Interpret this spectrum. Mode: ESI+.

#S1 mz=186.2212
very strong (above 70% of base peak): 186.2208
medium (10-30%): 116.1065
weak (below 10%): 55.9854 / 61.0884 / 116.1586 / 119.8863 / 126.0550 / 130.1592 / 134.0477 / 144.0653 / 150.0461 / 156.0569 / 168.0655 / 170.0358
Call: Ion formula probably C12H28N+. Retention time: 7.8 min.

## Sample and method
Source given for the study: environmental samples
MS platform: Q Exactive
This injection: material: deep seawater dissolved organic matter; setting: GOSHIP cruise, Pacific, deep water (>500 m)
Data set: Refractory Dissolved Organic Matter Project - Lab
